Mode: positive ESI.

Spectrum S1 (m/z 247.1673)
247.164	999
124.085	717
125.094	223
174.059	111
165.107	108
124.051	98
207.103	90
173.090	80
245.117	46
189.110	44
Ion formula probably C12H19N6+. This scan alone may not settle the call. It comes off at 514 s.

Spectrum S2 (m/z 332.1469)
149.060	999 C9H9O2+
149.025	224 C8H5O3+
315.124	220 C18H19O5+ loss of NH3
241.155	198
223.098	195 C12H15O4+
330.169	187
150.053	147
85.110	84
Likely formula C18H18O5 ([M+NH4]+, ion C18H22NO5+). It comes off at 514 s.
Ranked candidates for C18H18O5 [M+NH4]+: Diethylene glycol dibenzoate, O=C(OCCOCCOC(=O)c1ccccc1)c1ccccc1 (0.25); not listed (0.75)

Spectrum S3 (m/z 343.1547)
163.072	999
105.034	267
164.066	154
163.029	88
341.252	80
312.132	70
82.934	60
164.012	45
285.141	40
The ion is C20H23O5+. This scan alone may not settle the call. Much of the strong signal is not assigned to this ion. It comes off at 523 s.

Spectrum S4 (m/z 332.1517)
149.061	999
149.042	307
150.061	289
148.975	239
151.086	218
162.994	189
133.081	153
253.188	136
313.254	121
The ion is C18H22NO5+. This scan alone may not settle the call. Much of the strong signal is not assigned to this ion. It comes off at 526 s.

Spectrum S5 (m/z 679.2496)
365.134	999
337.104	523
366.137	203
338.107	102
Tentative formulas, best first: C40H39O10+ (100% of fragment height). It comes off at 529 s.

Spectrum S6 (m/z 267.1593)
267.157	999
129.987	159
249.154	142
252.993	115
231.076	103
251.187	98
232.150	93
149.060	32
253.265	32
Ion formula probably C15H23O4+. This scan alone may not settle the call. It comes off at 532 s.

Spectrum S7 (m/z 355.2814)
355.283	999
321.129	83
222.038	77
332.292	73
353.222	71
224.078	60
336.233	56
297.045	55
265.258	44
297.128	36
Ion formula probably C21H39O4+. This scan alone may not settle the call. It comes off at 532 s.

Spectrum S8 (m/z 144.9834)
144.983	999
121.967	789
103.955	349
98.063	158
Ion formula probably C5H2N2NaS+. This scan alone may not settle the call. Much of the strong signal is not assigned to this ion. It comes off at 540 s.

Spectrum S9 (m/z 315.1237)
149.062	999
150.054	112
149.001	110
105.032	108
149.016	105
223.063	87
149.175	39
Ion formula probably C18H19O5+. This scan alone may not settle the call. Much of the strong signal is not assigned to this ion. It comes off at 543 s.

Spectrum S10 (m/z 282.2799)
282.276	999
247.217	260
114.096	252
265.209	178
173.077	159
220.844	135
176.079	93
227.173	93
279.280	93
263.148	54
Ion formula probably C18H36NO+. This scan alone may not settle the call. It comes off at 544 s.

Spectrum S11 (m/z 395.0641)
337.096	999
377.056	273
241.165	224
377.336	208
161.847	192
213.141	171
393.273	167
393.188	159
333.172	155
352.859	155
Losses from the precursor: H2O to 377.056. Tentative formulas, best first: C18H14F3N2O3S+ (24% of fragment height). It comes off at 545 s.

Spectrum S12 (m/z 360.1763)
163.076	999 C10H11O2+
105.032	112
164.075	102
80.049	86
358.133	73
93.030	70
192.083	63 C14H10N+
233.034	57
213.106	54
298.187	52
[M+NH4]+ of C20H22O5; best candidate, uncertain: Di(propylene glycol) dibenzoate, CC(COCC(C)OC(=O)c1ccccc1)OC(=O)c1ccccc1. Likely class: Benzene and substituted derivatives. It comes off at 548 s.
Ranked candidates for C20H22O5 [M+NH4]+: Di(propylene glycol) dibenzoate, CC(COCC(C)OC(=O)c1ccccc1)OC(=O)c1ccccc1 (0.60); 2-(2-benzoyloxypropoxy)propyl benzoate, CC(COC(=O)c1ccccc1)OCC(C)OC(=O)c1ccccc1 (0.14); 2-(1-benzoyloxypropan-2-yloxy)propyl benzoate, CC(COC(=O)c1ccccc1)OC(C)COC(=O)c1ccccc1 (0.06); 3-(3-benzoyloxypropoxy)propyl benzoate, O=C(OCCCOCCCOC(=O)c1ccccc1)c1ccccc1 (0.04); not listed (0.16)

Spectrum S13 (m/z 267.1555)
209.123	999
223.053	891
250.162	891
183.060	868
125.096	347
Ion formula probably C15H23O4+. This scan alone may not settle the call. It comes off at 553 s.

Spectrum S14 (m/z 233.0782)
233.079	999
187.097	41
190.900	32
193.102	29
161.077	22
Ion formula probably C13H13O4+. Possibly formed in the source. It comes off at 554 s.

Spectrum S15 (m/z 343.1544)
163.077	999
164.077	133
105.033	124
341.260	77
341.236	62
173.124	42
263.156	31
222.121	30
The ion is C20H23O5+. This scan alone may not settle the call. Much of the strong signal is not assigned to this ion. It comes off at 557 s.

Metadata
Acquired on: maXis
Study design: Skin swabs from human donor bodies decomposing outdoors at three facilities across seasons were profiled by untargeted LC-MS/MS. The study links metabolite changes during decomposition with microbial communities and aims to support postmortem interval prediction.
Run type: blank
Method: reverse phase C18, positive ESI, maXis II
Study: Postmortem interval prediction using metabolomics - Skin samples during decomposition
